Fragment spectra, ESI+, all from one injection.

{"id": 1, "parentMz": 483.3530, "charge": "1+", "mzs": [59.0499,101.0601,117.0912,89.0603,57.0343,133.0861,71.0860,115.0757], "intensities": [100,26,25,10,10,6,2,2], "annotation": ["C3H7O+","C5H9O2+","C6H13O2+","C4H9O2+","C3H5O+","C6H13O3+","",""]}
Result: Tentatively PPG (8), CC(O)COC(C)COC(C)COC(C)COC(C)COC(C)COC(C)COC(C)CO (C24H50O9, [M+H]+). Likely class: Organooxygen compounds. Confidence 0.58. Elutes at 859 s.
Possible structures for C24H50O9 [M+H]+ (probability): PPG (8), CC(O)COC(C)COC(C)COC(C)COC(C)COC(C)COC(C)COC(C)CO: 0.58; other: 0.42

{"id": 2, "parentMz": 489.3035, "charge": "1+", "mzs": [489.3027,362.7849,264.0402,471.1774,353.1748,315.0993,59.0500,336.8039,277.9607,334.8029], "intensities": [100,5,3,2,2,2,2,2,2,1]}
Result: The ion is C23H46NaO9+. Another ion of the same compound would help confirm this. Elutes at 851 s.

{"id": 3, "parentMz": 715.5201, "charge": "1+", "mzs": [59.0499,101.0600,117.0912,57.0343,115.0753,568.1702,449.4784,412.1248,56.9581,349.1197], "intensities": [100,27,17,6,4,4,3,3,3,3], "annotation": ["C3H7O+","C5H9O2+","C6H13O2+","C3H5O+","C6H11O2+","","","","",""]}
Result: [M+H]+ of C36H74O13, probably PPG (12), CC(O)COC(C)COC(C)COC(C)COC(C)COC(C)COC(C)COC(C)COC(C)COC(C)COC(C)COC(C)CO. Likely class: Organooxygen compounds. Confidence 0.90. Elutes at 847 s.
Possible structures for C36H74O13 [M+H]+ (probability): PPG (12), CC(O)COC(C)COC(C)COC(C)COC(C)COC(C)COC(C)COC(C)COC(C)COC(C)COC(C)COC(C)CO: 0.90; other: 0.10

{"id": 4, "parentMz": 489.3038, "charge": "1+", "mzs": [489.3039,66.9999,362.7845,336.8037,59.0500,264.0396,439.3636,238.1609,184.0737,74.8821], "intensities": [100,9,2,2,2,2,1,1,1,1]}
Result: The ion is C23H46NaO9+. Another ion of the same compound would help confirm this. Elutes at 857 s.

{"id": 5, "parentMz": 683.4489, "charge": "1+", "mzs": [683.4485,427.2094,66.9850,428.2162], "intensities": [100,18,3,2], "annotation": ["C39H64NaO8+ (precursor)","C23H32NaO6+","",""]}
Result: Ion formula probably C39H64NaO8+. Confidence 0.89. Elutes at 853 s.
Possible structures for C39H64O8 [M+Na]+ (probability): CCCCCCCCCCCCCCCC(=O)OC1CCC2(C)C3CCC(=CC(=O)OCC)C(C)C3C(=O)C(O)C2C1(C)C(=O)OC (in silico): 0.10; other: 0.90

{"id": 6, "parentMz": 599.4366, "charge": "1+", "mzs": [59.0499,101.0600,117.0913,104.1075,89.0602,498.1974,57.0344,259.1114,260.9089,106.9820], "intensities": [100,35,24,17,17,5,5,4,4,4], "annotation": ["C3H7O+","C5H9O2+","C6H13O2+","","C4H9O2+","","C3H5O+","","",""]}
Result: [M+H]+ of C30H62O11; a weak lead is CC(O)COC(C)COC(C)COC(C)COC(C)COCC(C)OCC(C)OCC(C)OCC(C)OCC(C)O or something close to it. Confidence 0.52. Elutes at 857 s.
Possible structures for C30H62O11 [M+H]+ (probability): PPG (10), CC(O)COC(C)COC(C)COC(C)COC(C)COC(C)COC(C)COC(C)COC(C)COC(C)CO: 0.30; CC(O)COC(C)COC(C)COC(C)COC(C)COCC(C)OCC(C)OCC(C)OCC(C)OCC(C)O: 0.13; other: 0.57

{"id": 7, "parentMz": 541.3947, "charge": "1+", "mzs": [59.0499,101.0602,117.0911,57.0341,243.0074,263.9733,175.1338,99.0441,461.2491,175.2060], "intensities": [100,21,16,12,3,3,3,2,2,2], "annotation": ["C3H7O+","C5H9O2+","C6H13O2+","C3H5O+","","","","","",""]}
Result: [M+H]+ of C27H56O10, probably PPG (9), CC(O)COC(C)COC(C)COC(C)COC(C)COC(C)COC(C)COC(C)COC(C)CO. Confidence 0.71. Elutes at 850 s.
Possible structures for C27H56O10 [M+H]+ (probability): PPG (9), CC(O)COC(C)COC(C)COC(C)COC(C)COC(C)COC(C)COC(C)COC(C)CO: 0.71; other: 0.29

{"id": 8, "parentMz": 304.2482, "charge": "1+", "mzs": [111.1171,242.2385,69.0705,259.8589,290.8402,241.2356,199.1692,233.8797,112.1204,277.8695], "intensities": [100,25,24,21,11,9,7,5,5,5], "annotation": ["C8H15+","","C5H9+","","","","C12H23O2+","","",""]}
Result: Tentatively 2,2,4-Trimethyl-1,3-pentadienol diisobutyrate, CC(C)C(=O)OCC(C)(C)C(OC(=O)C(C)C)C(C)C (C16H30O4, [M+NH4]+). Confidence 0.69. Elutes at 850 s.
Possible structures for C16H30O4 [M+NH4]+ (probability): 2,2,4-Trimethyl-1,3-pentadienol diisobutyrate, CC(C)C(=O)OCC(C)(C)C(OC(=O)C(C)C)C(C)C: 0.69; (3-butanoyloxy-2,2,4-trimethylpentyl) butanoate, CCCC(=O)OCC(C)(C)C(OC(=O)CCC)C(C)C: 0.05; other: 0.26

{"id": 9, "parentMz": 483.3530, "charge": "1+", "mzs": [59.0499,101.0602,117.0913,89.0602,133.0857,57.0342,175.1331,353.1738,99.0809], "intensities": [100,24,20,12,8,8,2,2,2], "annotation": ["C3H7O+","C5H9O2+","C6H13O2+","C4H9O2+","C6H13O3+","C3H5O+","","",""]}
Result: Tentatively PPG (8), CC(O)COC(C)COC(C)COC(C)COC(C)COC(C)COC(C)COC(C)CO (C24H50O9, [M+H]+). Confidence 0.57. Elutes at 853 s.
Possible structures for C24H50O9 [M+H]+ (probability): PPG (8), CC(O)COC(C)COC(C)COC(C)COC(C)COC(C)COC(C)COC(C)CO: 0.57; other: 0.43

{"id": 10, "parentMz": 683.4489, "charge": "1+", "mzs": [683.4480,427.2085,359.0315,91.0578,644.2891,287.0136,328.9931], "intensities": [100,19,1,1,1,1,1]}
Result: Ion formula probably C39H64NaO8+. Elutes at 859 s.

{"id": 11, "parentMz": 599.4360, "charge": "1+", "mzs": [59.0499,101.0601,89.0600,117.0913,57.0342,104.1074,596.6860,315.1300,71.0861,144.1446], "intensities": [100,25,21,19,11,8,6,5,5,5], "annotation": ["C3H7O+","C5H9O2+","C4H9O2+","C6H13O2+","C3H5O+","","","C11H23O10+","C5H11+",""]}
Result: [M+H]+ of C30H62O11; a weak lead is CC(O)COC(C)COC(C)COC(C)COC(C)COCC(C)OCC(C)OCC(C)OCC(C)OCC(C)O or something close to it. Confidence 0.52. Elutes at 851 s.
Possible structures for C30H62O11 [M+H]+ (probability): PPG (10), CC(O)COC(C)COC(C)COC(C)COC(C)COC(C)COC(C)COC(C)COC(C)COC(C)CO: 0.30; CC(O)COC(C)COC(C)COC(C)COC(C)COCC(C)OCC(C)OCC(C)OCC(C)OCC(C)O: 0.13; other: 0.57

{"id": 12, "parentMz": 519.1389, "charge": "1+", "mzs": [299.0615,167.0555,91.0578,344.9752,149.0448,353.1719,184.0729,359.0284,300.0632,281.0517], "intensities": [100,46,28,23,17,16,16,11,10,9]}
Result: Likely siloxane background ion. Confidence 0.95. Elutes at 855 s.

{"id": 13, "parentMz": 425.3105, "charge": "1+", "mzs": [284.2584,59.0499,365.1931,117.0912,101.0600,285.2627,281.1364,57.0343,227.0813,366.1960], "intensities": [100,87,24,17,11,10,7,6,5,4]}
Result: The ion is C21H45O8+. Elutes at 851 s.

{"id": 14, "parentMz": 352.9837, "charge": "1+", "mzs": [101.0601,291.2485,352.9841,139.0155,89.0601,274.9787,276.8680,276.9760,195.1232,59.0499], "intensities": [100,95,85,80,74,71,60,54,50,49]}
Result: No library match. Formula: undetermined. Low-mass fragments fit 101.0601 C5H9O2+, 89.0601 C4H9O2+. Possible markers: 89.0601 (polyethylene glycol unit). Elutes at 850 s.

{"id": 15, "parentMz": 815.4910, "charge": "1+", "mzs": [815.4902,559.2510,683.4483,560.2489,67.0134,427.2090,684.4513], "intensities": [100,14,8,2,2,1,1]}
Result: Ion C44H72NaO12+, likely [M+Na]+ of C44H72O12; structure open. Elutes at 852 s.

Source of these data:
Organism or sample type: Bathymodiolus brooksi
MS platform: Q Exactive
Preparation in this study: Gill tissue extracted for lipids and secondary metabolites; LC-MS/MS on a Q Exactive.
Material: gill tissue
Title: Bathymodiolus comp
Repository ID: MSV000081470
